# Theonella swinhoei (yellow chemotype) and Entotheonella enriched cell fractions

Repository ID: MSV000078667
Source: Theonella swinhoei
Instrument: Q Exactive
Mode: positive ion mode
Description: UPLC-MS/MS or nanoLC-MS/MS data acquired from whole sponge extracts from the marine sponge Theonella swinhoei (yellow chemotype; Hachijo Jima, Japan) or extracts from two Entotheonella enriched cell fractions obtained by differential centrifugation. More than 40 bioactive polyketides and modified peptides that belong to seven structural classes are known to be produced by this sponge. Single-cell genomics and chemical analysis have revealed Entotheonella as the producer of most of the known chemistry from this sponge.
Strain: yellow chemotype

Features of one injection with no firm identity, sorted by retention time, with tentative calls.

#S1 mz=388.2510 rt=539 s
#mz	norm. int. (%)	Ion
167.0326	5	C8H7O4+
149.0220	100	C8H5O3+
133.0847	3
129.0536	3
89.0595	8	C4H9O2+
71.0856	13	C5H11+
57.0702	10	C4H9+
What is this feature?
Tentatively Octaethylene glycol, OCCOCCOCCOCCOCCOCCOCCOCCO (C16H34O9, [M+NH4]+).
Candidates for C16H34O9 [M+NH4]+, with the chance of each: 0.58 Octaethylene glycol, OCCOCCOCCOCCOCCOCCOCCOCCO; 0.42 none of these

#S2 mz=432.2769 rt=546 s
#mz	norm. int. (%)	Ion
149.0221	26	C8H5O3+
134.0882	4
133.0849	37	C6H13O3+
107.0696	4	C4H11O3+
90.0627	5
89.0595	100	C4H9O2+
87.0439	6	C4H7O2+
71.0856	6	C5H11+
Best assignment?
Likely Nonaethylene glycol, OCCOCCOCCOCCOCCOCCOCCOCCOCCO (C18H38O10, [M+NH4]+). Likely class: Organooxygen compounds.
Candidates for C18H38O10 [M+NH4]+, with the chance of each: 0.86 Nonaethylene glycol, OCCOCCOCCOCCOCCOCCOCCOCCOCCO; 0.14 none of these

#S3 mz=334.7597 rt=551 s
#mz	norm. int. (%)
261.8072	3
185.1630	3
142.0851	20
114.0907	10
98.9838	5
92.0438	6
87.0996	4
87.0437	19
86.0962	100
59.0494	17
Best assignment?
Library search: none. Formula: undetermined. Fragments with one fitting formula: 114.0907 C6H12NO+, 87.0437 C4H7O2+, 86.0962 C5H12N+, 59.0494 C3H7O+. Possible markers: 86.0962 (leucine or isoleucine immonium).

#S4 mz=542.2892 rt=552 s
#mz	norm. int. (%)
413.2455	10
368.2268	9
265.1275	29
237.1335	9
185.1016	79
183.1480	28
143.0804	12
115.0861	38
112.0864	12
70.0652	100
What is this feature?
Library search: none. Formula: undetermined. Fragments with one fitting formula: 143.0804 C6H11N2O2+, 115.0861 C5H11N2O+, 70.0652 C4H8N+. Possible markers: 70.0652 (proline immonium).

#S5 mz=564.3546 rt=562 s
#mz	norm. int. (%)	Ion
508.7952	6
384.7426	7
151.1078	5
133.0850	32	C6H13O3+
92.0442	21
89.0595	100	C4H9O2+
What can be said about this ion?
Likely dodecaethylene glycol, OCCOCCOCCOCCOCCOCCOCCOCCOCCOCCOCCOCCO (C24H50O13, [M+NH4]+). Likely class: Organooxygen compounds.
Candidates for C24H50O13 [M+NH4]+, with the chance of each: 0.82 dodecaethylene glycol, OCCOCCOCCOCCOCCOCCOCCOCCOCCOCCOCCOCCO; 0.18 none of these

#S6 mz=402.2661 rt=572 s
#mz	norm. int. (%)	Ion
373.8122	4
182.0229	4
149.0220	5	C8H5O3+
147.1007	7	C7H15O3+
133.0849	34	C6H13O3+
104.0779	4
103.0749	81	C5H11O2+
97.9228	4
89.0595	100	C4H9O2+
59.0495	93	C3H7O+
What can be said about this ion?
Tentatively COCCOCCOCCOCCOCCOCCOCCOCCO or a related isomer (C17H36O9, [M+NH4]+). Likely class: Organooxygen compounds.
Candidates for C17H36O9 [M+NH4]+, with the chance of each: 0.40 COCCOCCOCCOCCOCCOCCOCCOCCO; 0.60 none of these

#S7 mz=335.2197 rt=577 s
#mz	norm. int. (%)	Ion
225.0392	6
133.0848	44
115.0742	10	C6H11O2+
102.0671	21
98.9838	7
89.0594	100
87.0438	51	C4H7O2+
80.0541	7
73.0285	8	C3H5O2+
59.0494	38	C3H7O+
Annotation?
Tentative composition C20H31O4+.
Candidates for C20H30O4 [M+H]+, with the chance of each: 0.18 Prostaglandin J2, CCCCCC(O)C=CC1C(=O)C=CC1CC=CCCCC(=O)O; 0.82 none of these

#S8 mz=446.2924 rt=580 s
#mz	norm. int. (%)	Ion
149.0222	28	C8H5O3+
133.0852	12	C6H13O3+
103.0749	79	C5H11O2+
91.0572	8
89.0595	100	C4H9O2+
87.9944	7
85.1010	9	C6H13+
71.0856	10	C5H11+
59.0494	77	C3H7O+
57.0702	9	C4H9+
Best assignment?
Tentatively nonaethylene glycol monomethyl ether, COCCOCCOCCOCCOCCOCCOCCOCCOCCO or a related isomer (C19H40O10, [M+NH4]+). Likely class: Organooxygen compounds.
Candidates for C19H40O10 [M+NH4]+, with the chance of each: 0.46 nonaethylene glycol monomethyl ether, COCCOCCOCCOCCOCCOCCOCCOCCOCCO; 0.54 none of these

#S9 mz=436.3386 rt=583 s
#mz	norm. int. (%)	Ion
329.7238	3
161.1354	4
150.0251	6
149.0219	100	C8H5O3+
101.0593	3
92.0442	11
71.0856	13	C5H11+
57.0702	13	C4H9+
Which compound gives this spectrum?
[M+NH4]+ of C26H42O4; probably Diisononyl phthalate, CC(C)CCCCCCOC(=O)c1ccccc1C(=O)OCCCCCCC(C)C or a near isomer. Likely class: Benzene and substituted derivatives.
Candidates for C26H42O4 [M+NH4]+, with the chance of each: 0.40 Diisononyl phthalate, CC(C)CCCCCCOC(=O)c1ccccc1C(=O)OCCCCCCC(C)C; 0.06 Bis(3,5,5-trimethylhexyl) phthalate, CC(CCOC(=O)c1ccccc1C(=O)OCCC(C)CC(C)(C)C)CC(C)(C)C; 0.04 Dinonyl phthalate, CCCCCCCCCOC(=O)c1ccccc1C(=O)OCCCCCCCCC; 0.50 none of these

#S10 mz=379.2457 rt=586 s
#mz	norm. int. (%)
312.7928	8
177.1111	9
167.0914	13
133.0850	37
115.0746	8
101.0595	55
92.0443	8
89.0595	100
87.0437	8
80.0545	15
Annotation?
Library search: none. Formula candidates: C22H35O5+ (score 0.56, explains 51%). Top candidate: [M+H]+ of C22H34O5. Assuming C22H35O5+: fragment formulas: 115.0746 C6H11O2+, 101.0595 C5H9O2+, 87.0437 C4H7O2+.

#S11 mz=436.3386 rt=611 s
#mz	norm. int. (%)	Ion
306.9759	4
150.0245	7
149.0221	100	C8H5O3+
114.9794	5
101.0590	11	C5H9O2+
92.0436	9
71.0857	18	C5H11+
65.0615	3
57.0702	10	C4H9+
53.9752	3
Which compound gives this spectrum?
[M+NH4]+ of C26H42O4; probably Diisononyl phthalate, CC(C)CCCCCCOC(=O)c1ccccc1C(=O)OCCCCCCC(C)C or a near isomer. Likely class: Benzene and substituted derivatives.
Candidates for C26H42O4 [M+NH4]+, with the chance of each: 0.39 Diisononyl phthalate, CC(C)CCCCCCOC(=O)c1ccccc1C(=O)OCCCCCCC(C)C; 0.06 Bis(3,5,5-trimethylhexyl) phthalate, CC(CCOC(=O)c1ccccc1C(=O)OCCC(C)CC(C)(C)C)CC(C)(C)C; 0.04 Dinonyl phthalate, CCCCCCCCCOC(=O)c1ccccc1C(=O)OCCCCCCCCC; 0.51 none of these

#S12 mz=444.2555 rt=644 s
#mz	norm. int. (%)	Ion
230.1368	100	C11H20NO4+
216.1204	88
173.0790	31	C8H13O4+
159.0633	28	C7H11O4+
149.0217	26	C8H5O3+
123.1156	59	C9H15+
102.0905	11	C5H12NO+
81.0698	14	C6H9+
73.0285	11	C3H5O2+
71.0856	22	C5H11+
Identity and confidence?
Tentative composition C22H38NO8+.
Candidates for C22H37NO8 [M+H]+, with the chance of each: 0.12 CCOC(=O)CCC(=O)OCCN1C(C)(C)CC(OC(=O)CCC(=O)OC)CC1(C)C (in silico); 0.88 none of these

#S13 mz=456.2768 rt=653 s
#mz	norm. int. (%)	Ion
247.2603	8
137.1590	8
113.0590	100	C6H9O2+
101.0591	13	C5H9O2+
89.0591	10	C4H9O2+
What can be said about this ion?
Ion C20H42NO10+, likely [M+NH4]+ of C20H38O10; structure open. A better scan would help confirm this.
Candidates for C20H38O10 [M+NH4]+, with the chance of each: 0.45 C=C(C)C(=O)OCCOCCOCCOCCOCCOCCOCCOCCO; 0.03 C#COCCOCCOCCOCCOCCOCCOCCOCCOCCO; 0.52 none of these

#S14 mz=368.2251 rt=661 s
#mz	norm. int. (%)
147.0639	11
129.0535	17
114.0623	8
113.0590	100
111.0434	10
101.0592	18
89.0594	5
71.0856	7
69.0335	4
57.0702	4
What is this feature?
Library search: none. Formula candidates: C16H34NO8+ (score 0.90, explains 93%). Top candidate: [M+NH4]+ of C16H30O8. Assuming C16H34NO8+: fragments: 147.0639 C6H11O4+, 129.0535 C6H9O3+, 113.0590 C6H9O2+, 111.0434 C6H7O2+, 101.0592 C5H9O2+, 89.0594 C4H9O2+, 71.0856 C5H11+, 57.0702 C4H9+.

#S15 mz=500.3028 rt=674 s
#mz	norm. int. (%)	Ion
133.0849	5	C6H13O3+
114.0622	10
113.0590	100	C6H9O2+
89.0595	17	C4H9O2+
69.0337	6	C4H5O+
Best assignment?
Ion C22H46NO11+, likely [M+NH4]+ of C22H42O11; structure open.
Candidates for C22H42O11 [M+NH4]+, with the chance of each: 0.48 C=C(C)C(=O)OCCOCCOCCOCCOCCOCCOCCOCCOCCO; 0.52 none of these

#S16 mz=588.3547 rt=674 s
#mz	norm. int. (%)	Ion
115.8483	5
113.0590	100	C6H9O2+
92.0443	12
89.0595	11	C4H9O2+
69.0335	6	C4H5O+
What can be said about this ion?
Tentative composition C26H54NO13+.
Candidates for C26H50O13 [M+NH4]+, with the chance of each: 0.28 C=C(C)C(=O)OCCOCCOCCOCCOCCOCCOCCOCCOCCOCCOCCO; 0.05 CC(=CCCOCCOCCOCCOCCOCCOCCOCCOCCOCCOCCO)C(=O)O; 0.67 none of these

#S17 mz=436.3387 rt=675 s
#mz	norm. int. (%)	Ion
272.2158	5
253.0686	5
228.9422	5
167.0312	5
166.9213	5
150.0249	10
149.0219	100	C8H5O3+
101.0593	5	C5H9O2+
71.0856	12	C5H11+
57.0702	9	C4H9+
What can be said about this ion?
Ion C26H46NO4+, likely [M+NH4]+ of C26H42O4; structure open. Likely class: Benzene and substituted derivatives.
Candidates for C26H42O4 [M+NH4]+, with the chance of each: 0.11 Dinonyl phthalate, CCCCCCCCCOC(=O)c1ccccc1C(=O)OCCCCCCCCC; 0.05 Octyl decyl phthalate, CCCCCCCCCCOC(=O)c1ccccc1C(=O)OCCCCCCCC; 0.04 1-O-heptyl 2-O-undecyl benzene-1,2-dicarboxylate, CCCCCCCCCCCOC(=O)c1ccccc1C(=O)OCCCCCCC; 0.03 bis(2-ethylheptyl) benzene-1,2-dicarboxylate, CCCCCC(CC)COC(=O)c1ccccc1C(=O)OCC(CC)CCCCC; 0.77 none of these

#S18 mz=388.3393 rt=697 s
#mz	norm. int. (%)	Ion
148.0664	6
147.0640	74	C6H11O4+
129.0536	100	C6H9O3+
111.0435	48	C6H7O2+
101.0593	50	C5H9O2+
92.0431	6
89.0597	5
83.0487	6	C5H7O+
71.0856	31	C5H11+
57.0702	25	C4H9+
What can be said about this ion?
Likely Di(2-ethylhexyl) adipate, CCCCC(CC)COC(=O)CCCCC(=O)OCC(CC)CCCC (C22H42O4, [M+NH4]+). Likely class: Fatty Acyls.
Candidates for C22H42O4 [M+NH4]+, with the chance of each: 0.77 Di(2-ethylhexyl) adipate, CCCCC(CC)COC(=O)CCCCC(=O)OCC(CC)CCCC; 0.23 none of these

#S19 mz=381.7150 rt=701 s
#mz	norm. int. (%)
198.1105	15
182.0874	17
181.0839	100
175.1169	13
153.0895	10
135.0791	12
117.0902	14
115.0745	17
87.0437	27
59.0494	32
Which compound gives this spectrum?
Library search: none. Formula: undetermined. Fragments with one fitting formula: 117.0902 C6H13O2+, 115.0745 C6H11O2+, 87.0437 C4H7O2+, 59.0494 C3H7O+.

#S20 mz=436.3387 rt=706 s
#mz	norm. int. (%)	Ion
404.7251	4
267.9890	4
167.0325	7	C8H7O4+
150.0255	10
149.0220	100	C8H5O3+
114.8430	4
92.0368	13
75.9691	4
71.0856	19	C5H11+
57.0701	6	C4H9+
Which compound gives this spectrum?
Ion C26H46NO4+, likely [M+NH4]+ of C26H42O4; structure open. Likely class: Benzene and substituted derivatives. A better scan would help confirm this.

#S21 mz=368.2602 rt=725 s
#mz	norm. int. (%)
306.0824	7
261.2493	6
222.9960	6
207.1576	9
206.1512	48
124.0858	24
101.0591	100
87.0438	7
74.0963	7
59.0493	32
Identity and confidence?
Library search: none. Formula: undetermined. Fragments with one fitting formula: 124.0858 C6H10N3+, 101.0591 C5H9O2+, 87.0438 C4H7O2+, 74.0963 C4H12N+, 59.0493 C3H7O+.

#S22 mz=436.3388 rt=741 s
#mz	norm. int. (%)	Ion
167.0327	3
150.0258	4
149.0220	100	C8H5O3+
71.0858	17	C5H11+
57.0702	11	C4H9+
Best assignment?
Ion C26H46NO4+, likely [M+NH4]+ of C26H42O4; structure open. Likely class: Benzene and substituted derivatives.
Candidates for C26H42O4 [M+NH4]+, with the chance of each: 0.11 Dinonyl phthalate, CCCCCCCCCOC(=O)c1ccccc1C(=O)OCCCCCCCCC; 0.05 Octyl decyl phthalate, CCCCCCCCCCOC(=O)c1ccccc1C(=O)OCCCCCCCC; 0.04 1-O-heptyl 2-O-undecyl benzene-1,2-dicarboxylate, CCCCCCCCCCCOC(=O)c1ccccc1C(=O)OCCCCCCC; 0.03 bis(2-ethylheptyl) benzene-1,2-dicarboxylate, CCCCCC(CC)COC(=O)c1ccccc1C(=O)OCC(CC)CCCCC; 0.77 none of these

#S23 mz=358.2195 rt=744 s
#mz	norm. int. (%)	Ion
323.1823	16	C18H27O5+ loss of H2O + NH3
268.1241	15
267.1201	100
163.1101	27	C11H15O+
149.0586	49	C9H9O2+
119.0694	12	C5H11O3+
107.0486	27	C7H7O+
101.0596	17	C5H9O2+
91.0572	11
83.0490	9	C5H7O+
Best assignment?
Tentative composition C18H32NO6+.

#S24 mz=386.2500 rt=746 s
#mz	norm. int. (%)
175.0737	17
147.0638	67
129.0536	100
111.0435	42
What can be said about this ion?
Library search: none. Formula candidates: C20H36NO6+ (score 0.85, explains 96%). Assuming C20H36NO6+: main product ions: 175.0737 C11H11O2+, 147.0638 C6H11O4+, 129.0536 C6H9O3+, 111.0435 C6H7O2+.

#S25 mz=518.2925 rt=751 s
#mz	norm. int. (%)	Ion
461.3290	7
381.4646	7
280.1017	7	C10H18NO8+
219.0996	15	C13H15O3+
175.0735	100	C11H11O2+
105.0330	42	C7H5O+
100.8950	7
92.0368	7
89.0593	9	C4H9O2+
68.9346	6
Annotation?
Tentative composition C25H44NO10+.

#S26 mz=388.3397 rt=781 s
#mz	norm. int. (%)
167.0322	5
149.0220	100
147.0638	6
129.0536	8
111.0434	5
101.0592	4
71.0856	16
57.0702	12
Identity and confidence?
Ion formula C22H46NO4+; adduct and structure open.

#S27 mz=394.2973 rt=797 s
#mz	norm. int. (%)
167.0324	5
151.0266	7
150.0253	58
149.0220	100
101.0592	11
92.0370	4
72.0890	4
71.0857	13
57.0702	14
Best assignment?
Tentative composition C22H42NaO4+. The selected precursor is its M+1 isotope peak.

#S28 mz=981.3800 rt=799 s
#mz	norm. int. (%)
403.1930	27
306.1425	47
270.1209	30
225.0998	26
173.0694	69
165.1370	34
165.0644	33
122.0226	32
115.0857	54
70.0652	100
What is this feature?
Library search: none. Formula: undetermined. Fragments with one fitting formula: 165.1370 C10H17N2+, 115.0857 C5H11N2O+, 70.0652 C4H8N+. Possible markers: 70.0652 (proline immonium).

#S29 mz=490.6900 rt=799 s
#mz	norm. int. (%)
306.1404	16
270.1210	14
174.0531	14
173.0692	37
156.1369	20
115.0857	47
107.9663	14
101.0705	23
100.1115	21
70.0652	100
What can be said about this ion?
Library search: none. Formula: undetermined. Fragments with one fitting formula: 115.0857 C5H11N2O+, 101.0705 C4H9N2O+, 100.1115 C6H14N+, 70.0652 C4H8N+. Possible markers: 70.0652 (proline immonium).

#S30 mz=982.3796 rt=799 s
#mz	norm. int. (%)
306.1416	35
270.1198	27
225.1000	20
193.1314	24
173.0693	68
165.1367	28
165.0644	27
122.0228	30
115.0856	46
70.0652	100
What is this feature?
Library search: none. Formula: undetermined. Fragments with one fitting formula: 165.1367 C10H17N2+, 115.0856 C5H11N2O+, 70.0652 C4H8N+. Possible markers: 70.0652 (proline immonium).
